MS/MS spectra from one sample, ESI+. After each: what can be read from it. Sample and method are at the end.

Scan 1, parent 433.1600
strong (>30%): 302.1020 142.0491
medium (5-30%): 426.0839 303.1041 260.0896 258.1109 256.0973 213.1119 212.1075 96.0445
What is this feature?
By mass alone: 142.0491 C6H8NO3+, 96.0445 C5H6NO+. Candidate ion formulas, none certain: C21H25N2O8+ 0.35. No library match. Retention 8.3 min.

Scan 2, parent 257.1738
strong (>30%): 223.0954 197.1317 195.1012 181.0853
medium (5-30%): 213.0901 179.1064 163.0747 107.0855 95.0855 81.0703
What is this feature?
Best ion formula, uncertain: C14H25O4+. (p = 0.59). Retention 8.3 min.
Peaks: m/z 81.0703 C6H9+ (loss of C8H16O4); m/z 95.0855 C7H11+ (loss of C7H14O4); m/z 107.0855 C8H11+ (loss of C6H14O4); m/z 179.1064 C11H15O2+ (loss of C3H10O2); m/z 195.1012 C11H15O3+ (loss of C3H10O)

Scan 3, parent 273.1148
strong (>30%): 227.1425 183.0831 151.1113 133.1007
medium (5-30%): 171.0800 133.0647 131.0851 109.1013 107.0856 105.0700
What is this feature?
Best ion formula, uncertain: C13H21O4S+. (p = 0.86). Retention 8.4 min.
Peaks: m/z 105.0700 C8H9+ (loss of C5H12O4S); m/z 107.0856 C8H11+ (loss of C5H10O4S); m/z 109.1013 C8H13+ (loss of C5H8O4S); m/z 131.0851 C10H11+ (loss of C3H10O4S); m/z 133.0647 C9H9O+ (loss of C4H12O3S); m/z 133.1007 C10H13+ (loss of C3H8O4S); m/z 151.1113 C10H15O+ (loss of C3H6O3S); m/z 171.0800 C12H11O+ (loss of CH10O3S); m/z 183.0831 C10H15OS+ (loss of C3H6O3)

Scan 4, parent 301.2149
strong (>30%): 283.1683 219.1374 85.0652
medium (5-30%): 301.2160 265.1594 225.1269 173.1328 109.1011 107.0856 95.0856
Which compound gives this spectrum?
Ion formula C20H29O2+; adduct and structure open. (p = 0.99). Retention 8.4 min.
Peaks: m/z 85.0652 C5H9O+; m/z 95.0856 C7H11+; m/z 107.0856 C8H11+ (loss of C12H18O2); m/z 109.1011 C8H13+ (loss of C12H16O2); m/z 173.1328 C13H17+ (loss of C7H12O2); m/z 219.1374 C14H19O2+ (loss of C6H10); m/z 301.2160 precursor

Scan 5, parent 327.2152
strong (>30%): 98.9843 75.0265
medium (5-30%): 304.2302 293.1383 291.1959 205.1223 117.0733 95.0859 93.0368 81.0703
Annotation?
Best ion formula, uncertain: C18H31O5+. Another ion of the same compound would help confirm this. Some main peaks are unassigned, so the spectrum may be mixed. Retention 8.4 min.

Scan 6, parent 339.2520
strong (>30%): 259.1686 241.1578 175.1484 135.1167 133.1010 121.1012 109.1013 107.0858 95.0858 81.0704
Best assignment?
Likely formula C20H34O4 ([M+H]+, ion C20H35O4+). (p = 0.86). Retention 8.5 min.
Peaks: m/z 81.0704 C6H9+; m/z 95.0858 C7H11+; m/z 107.0858 C8H11+; m/z 109.1013 C8H13+; m/z 121.1012 C9H13+; m/z 133.1010 C10H13+; m/z 135.1167 C10H15+; m/z 175.1484 C13H19+ (loss of C7H16O4); m/z 241.1578 C17H21O+ (loss of C3H14O3); m/z 259.1686 C17H23O2+ (loss of C3H12O2)

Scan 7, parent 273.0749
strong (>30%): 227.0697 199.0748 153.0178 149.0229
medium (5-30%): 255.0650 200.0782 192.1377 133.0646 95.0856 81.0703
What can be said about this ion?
[M+H]+ of C15H12O5; best candidate, uncertain: Pinobanksin, O=C1c2c(O)cc(O)cc2OC(c2ccccc2)C1O. Class: Flavonoids. (p = 0.56). Retention 8.7 min.
Peaks: m/z 133.0646 C9H9O+ (loss of C6H4O4); m/z 149.0229 C8H5O3+ (loss of C7H8O2); m/z 153.0178 C7H5O4+ (loss of C8H8O); m/z 199.0748 C13H11O2+ (loss of C2H2O3); m/z 227.0697 C14H11O3+ (loss of CH2O2); m/z 255.0650 C15H11O4+ (loss of H2O)
Structure candidates for C15H12O5 [M+H]+, most likely first: Pinobanksin, O=C1c2c(O)cc(O)cc2OC(c2ccccc2)C1O: 0.56; 4,6,7-trihydroxy-3-phenyl-3,4-dihydrochromen-2-one, O=C1Oc2cc(O)c(O)cc2C(O)C1c1ccccc1: 0.21; Cc1cc2c(c(=O)o1)C(=O)C(O)C(c1ccccc1)O2: 0.03; not listed: 0.20

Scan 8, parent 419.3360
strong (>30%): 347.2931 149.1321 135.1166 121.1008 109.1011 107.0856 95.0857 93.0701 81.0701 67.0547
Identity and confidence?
Candidate ion formulas, none certain: C23H47O6+ 0.73; C24H43N4O2+ 0.09. The first would be C23H46O6 as [M+H]+. Under C23H47O6+: main product ions: 347.2931 C23H39O2+, 149.1321 C11H17+, 135.1166 C10H15+, 121.1008 C9H13+, 109.1011 C8H13+, 107.0856 C8H11+, 95.0857 C7H11+, 93.0701 C7H9+, 81.0701 C6H9+, 67.0547 C5H7+. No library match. Retention 8.7 min.

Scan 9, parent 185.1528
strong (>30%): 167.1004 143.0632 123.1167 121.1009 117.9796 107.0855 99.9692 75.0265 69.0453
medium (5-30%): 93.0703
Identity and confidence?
Likely formula C11H20O2 ([M+H]+, ion C11H21O2+). Some main peaks are unassigned, so the spectrum may be mixed. Retention 8.7 min.

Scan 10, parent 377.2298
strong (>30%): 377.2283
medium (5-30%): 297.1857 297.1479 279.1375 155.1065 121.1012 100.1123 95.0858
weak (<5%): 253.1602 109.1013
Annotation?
Best ion formula, uncertain: C20H34NaO5+. Another ion of the same compound would help confirm this. Retention 8.7 min.

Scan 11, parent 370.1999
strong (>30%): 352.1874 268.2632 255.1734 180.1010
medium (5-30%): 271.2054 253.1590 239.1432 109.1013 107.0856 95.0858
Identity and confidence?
Best ion formula, uncertain: C22H28NO4+. (p = 0.81). Retention 8.7 min.
Peaks: m/z 95.0858 C7H11+; m/z 107.0856 C8H11+; m/z 109.1013 C8H13+; m/z 180.1010 C10H14NO2+ (loss of C12H14O2); m/z 239.1432 C17H19O+ (loss of C5H9NO3); m/z 253.1590 C18H21O+ (loss of C4H7NO3); m/z 255.1734 C18H23O+ (loss of C4H5NO3); m/z 271.2054 C19H27O+ (loss of C3HNO3)

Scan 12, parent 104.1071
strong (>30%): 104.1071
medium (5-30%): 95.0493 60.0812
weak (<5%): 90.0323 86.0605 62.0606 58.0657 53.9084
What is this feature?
Best ion formula, uncertain: C5H14NO+. Class: Organonitrogen compounds. (p = 0.73). Retention 8.8 min.
Peaks: m/z 58.0657 C3H8N+ (loss of C2H6O); m/z 60.0812 C3H10N+ (loss of C2H4O); m/z 62.0606 C2H8NO+ (loss of C3H6); m/z 104.1071 precursor

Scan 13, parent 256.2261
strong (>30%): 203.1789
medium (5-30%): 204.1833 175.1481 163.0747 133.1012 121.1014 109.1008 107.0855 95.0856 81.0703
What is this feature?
Likely formula C15H26O2 ([M+NH4]+, ion C15H30NO2+). (p = 0.87). Retention 8.8 min.
Peaks: m/z 81.0703 C6H9+ (loss of C9H21NO2); m/z 95.0856 C7H11+ (loss of C8H19NO2); m/z 107.0855 C8H11+ (loss of C7H19NO2); m/z 109.1008 C8H13+ (loss of C7H17NO2); m/z 121.1014 C9H13+ (loss of C6H17NO2); m/z 133.1012 C10H13+ (loss of C5H17NO2); m/z 175.1481 C13H19+ (loss of C2H11NO2); m/z 203.1789 C15H23+ (loss of 2 H2O + NH3)

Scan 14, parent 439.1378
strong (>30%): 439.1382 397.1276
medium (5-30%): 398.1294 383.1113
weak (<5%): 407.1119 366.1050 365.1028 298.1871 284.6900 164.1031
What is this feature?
[M+H]+ of C24H22O8; best candidate, uncertain: Kotanin, COc1cc(C)c2c(OC)cc(=O)oc2c1-c1c(OC)cc(C)c2c(OC)cc(=O)oc12. This scan alone may not settle the call. (p = 0.65). Retention 8.9 min.
Peaks: m/z 365.1028 C21H17O6+ (loss of C3H6O2); m/z 383.1113 C21H19O7+ (loss of C3H4O); m/z 397.1276 C22H21O7+ (loss of C2H2O); m/z 407.1119 C23H19O7+ (loss of CH4O); m/z 439.1382 precursor
Structure candidates for C24H22O8 [M+H]+, most likely first: Kotanin, COc1cc(C)c2c(OC)cc(=O)oc2c1-c1c(OC)cc(C)c2c(OC)cc(=O)oc12: 0.65; not listed: 0.35

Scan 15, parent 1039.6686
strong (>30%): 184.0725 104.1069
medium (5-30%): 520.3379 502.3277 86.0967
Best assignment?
Best ion formula, uncertain: C52H101N2O14P2+. Class: Glycerophospholipids. (p = 0.84). Retention 9.1 min.
Peaks: m/z 86.0967 C5H12N+; m/z 104.1069 C5H14NO+; m/z 184.0725 C5H15NO4P+; m/z 502.3277 C26H49NO6P+

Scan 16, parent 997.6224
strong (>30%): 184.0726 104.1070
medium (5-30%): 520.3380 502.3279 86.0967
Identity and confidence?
By mass alone: 104.1070 C5H14NO+, 86.0967 C5H12N+. Possible markers: 104.1070 (choline). No formula scored well. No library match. Retention 9.1 min.

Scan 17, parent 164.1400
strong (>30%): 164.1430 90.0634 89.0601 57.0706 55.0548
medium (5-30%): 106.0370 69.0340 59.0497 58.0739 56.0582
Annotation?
Best ion formula, uncertain: C11H18N+. Retention 9.1 min.

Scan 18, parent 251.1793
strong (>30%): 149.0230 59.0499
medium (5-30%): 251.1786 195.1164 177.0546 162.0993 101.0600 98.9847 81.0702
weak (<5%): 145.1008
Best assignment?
By mass alone: 81.0702 C6H9+. No formula scored well. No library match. Retention 9.1 min.

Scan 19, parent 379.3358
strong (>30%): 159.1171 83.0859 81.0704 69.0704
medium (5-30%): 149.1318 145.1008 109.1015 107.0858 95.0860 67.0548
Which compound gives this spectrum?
Best ion formula, uncertain: C28H43+. Class: Steroids and steroid derivatives. (p = 0.81). Retention 9.2 min.
Peaks: m/z 67.0548 C5H7+; m/z 69.0704 C5H9+; m/z 81.0704 C6H9+; m/z 83.0859 C6H11+; m/z 95.0860 C7H11+; m/z 107.0858 C8H11+; m/z 109.1015 C8H13+; m/z 145.1008 C11H13+; m/z 149.1318 C11H17+; m/z 159.1171 C12H15+

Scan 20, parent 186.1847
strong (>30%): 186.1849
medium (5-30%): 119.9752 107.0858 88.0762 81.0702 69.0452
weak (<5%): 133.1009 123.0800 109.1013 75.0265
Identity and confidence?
Best ion formula, uncertain: C11H24NO+. Retention 9.2 min.

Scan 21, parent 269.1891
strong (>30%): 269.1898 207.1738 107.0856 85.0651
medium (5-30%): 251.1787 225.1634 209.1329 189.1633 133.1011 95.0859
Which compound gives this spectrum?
Ion formula C19H25O+; adduct and structure open. (p = 1.00). Retention 9.3 min.
Peaks: m/z 85.0651 C5H9O+ (loss of C14H16); m/z 95.0859 C7H11+ (loss of C12H14O); m/z 107.0856 C8H11+ (loss of C11H14O); m/z 133.1011 C10H13+ (loss of C9H12O); m/z 189.1633 C14H21+ (loss of C5H4O); m/z 209.1329 C16H17+ (loss of C3H8O); m/z 225.1634 C17H21+ (loss of C2H4O); m/z 251.1787 C19H23+ (loss of H2O); m/z 269.1898 precursor

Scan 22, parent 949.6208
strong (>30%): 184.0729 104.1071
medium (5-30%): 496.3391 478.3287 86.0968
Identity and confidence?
By mass alone: 104.1071 C5H14NO+, 86.0968 C5H12N+. Possible markers: 104.1071 (choline). No formula scored well. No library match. Retention 9.3 min.

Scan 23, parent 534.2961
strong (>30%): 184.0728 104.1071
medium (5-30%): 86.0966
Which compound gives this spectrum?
By mass alone: 104.1071 C5H14NO+, 86.0966 C5H12N+. Possible markers: 104.1071 (choline). No formula scored well. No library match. Retention 9.3 min.

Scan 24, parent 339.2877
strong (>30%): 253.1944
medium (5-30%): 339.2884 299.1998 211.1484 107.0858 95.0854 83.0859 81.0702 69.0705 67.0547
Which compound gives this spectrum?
Ion formula C21H39O3+; adduct and structure open. Some main peaks are unassigned, so the spectrum may be mixed. Retention 9.3 min.

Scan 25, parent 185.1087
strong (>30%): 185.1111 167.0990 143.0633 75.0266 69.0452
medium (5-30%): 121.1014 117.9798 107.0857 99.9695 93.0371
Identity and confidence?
Losses from the precursor: H2O to 167.0990, C3H6 to 143.0633. By mass alone: 121.1014 C9H13+, 107.0857 C8H11+. No formula scored well. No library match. Retention 9.5 min.

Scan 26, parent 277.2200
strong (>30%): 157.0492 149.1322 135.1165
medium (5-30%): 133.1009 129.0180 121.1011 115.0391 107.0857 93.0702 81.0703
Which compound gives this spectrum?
No formula scored well. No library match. Retention 9.5 min.

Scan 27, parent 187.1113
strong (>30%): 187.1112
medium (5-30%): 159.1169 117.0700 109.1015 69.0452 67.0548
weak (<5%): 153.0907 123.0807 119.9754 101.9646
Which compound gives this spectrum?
Ion formula C13H15O+; adduct and structure open. Possibly formed in the source. Retention 9.6 min.

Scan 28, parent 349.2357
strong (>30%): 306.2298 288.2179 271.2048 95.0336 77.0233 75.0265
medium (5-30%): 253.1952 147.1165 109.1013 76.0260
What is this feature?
Best ion formula, uncertain: C21H33O4+. Another ion of the same compound would help confirm this. (p = 0.82). Retention 9.6 min.
Peaks: m/z 77.0233 C2H5O3+; m/z 95.0336 C2H7O4+; m/z 109.1013 C8H13+; m/z 147.1165 C11H15+; m/z 253.1952 C19H25+ (loss of C2H8O4); m/z 271.2048 C19H27O+ (loss of C2H6O3)

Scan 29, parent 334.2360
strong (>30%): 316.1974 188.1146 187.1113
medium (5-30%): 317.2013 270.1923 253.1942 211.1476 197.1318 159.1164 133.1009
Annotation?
Likely formula C20H28O3 ([M+NH4]+, ion C20H32NO3+). Some main peaks are unassigned, so the spectrum may be mixed. Retention 9.7 min.

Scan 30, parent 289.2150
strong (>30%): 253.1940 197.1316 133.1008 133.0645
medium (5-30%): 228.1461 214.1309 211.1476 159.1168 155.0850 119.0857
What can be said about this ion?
Likely formula C19H28O2 ([M+H]+, ion C19H29O2+). (p = 0.87). Retention 9.7 min.
Peaks: m/z 119.0857 C9H11+ (loss of C10H18O2); m/z 133.0645 C9H9O+ (loss of C10H20O); m/z 133.1008 C10H13+ (loss of C9H16O2); m/z 155.0850 C12H11+ (loss of C7H18O2); m/z 159.1168 C12H15+ (loss of C7H14O2); m/z 211.1476 C16H19+ (loss of C3H10O2); m/z 253.1940 C19H25+ (loss of 2 H2O)

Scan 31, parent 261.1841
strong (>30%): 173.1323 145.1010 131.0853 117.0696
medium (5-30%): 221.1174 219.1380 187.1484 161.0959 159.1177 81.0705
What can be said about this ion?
Likely formula C17H24O2 ([M+H]+, ion C17H25O2+). (p = 0.78). Retention 9.8 min.
Peaks: m/z 81.0705 C6H9+ (loss of C11H16O2); m/z 117.0696 C9H9+ (loss of C8H16O2); m/z 131.0853 C10H11+ (loss of C7H14O2); m/z 145.1010 C11H13+ (loss of C6H12O2); m/z 161.0959 C11H13O+ (loss of C6H12O); m/z 173.1323 C13H17+ (loss of C4H8O2); m/z 187.1484 C14H19+ (loss of C3H6O2); m/z 219.1380 C14H19O2+ (loss of C3H6)

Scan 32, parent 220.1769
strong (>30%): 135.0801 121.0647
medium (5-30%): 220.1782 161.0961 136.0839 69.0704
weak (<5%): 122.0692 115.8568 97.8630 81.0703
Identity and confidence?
Ion formula C15H23O+; adduct and structure open. What was isolated is the M+1 isotope of that ion. (p = 0.98). Retention 10.0 min.

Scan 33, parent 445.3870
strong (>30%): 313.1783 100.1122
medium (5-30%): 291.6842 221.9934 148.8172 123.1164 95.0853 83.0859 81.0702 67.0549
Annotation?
Ion formula C26H53O5+; adduct and structure open. This scan alone may not settle the call. Some main peaks are unassigned, so the spectrum may be mixed. Retention 10.2 min.

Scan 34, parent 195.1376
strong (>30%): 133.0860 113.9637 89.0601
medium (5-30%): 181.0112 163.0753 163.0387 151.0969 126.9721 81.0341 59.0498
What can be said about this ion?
Best ion formula, uncertain: C12H19O2+. This spectrum alone may not be enough to confirm it. Some main peaks are unassigned, so the spectrum may be mixed. Retention 10.3 min.

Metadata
The study covers: Bacteria, Fungi
Acquired on: Q Exactive Plus
Material: building material coupon swab
Setting: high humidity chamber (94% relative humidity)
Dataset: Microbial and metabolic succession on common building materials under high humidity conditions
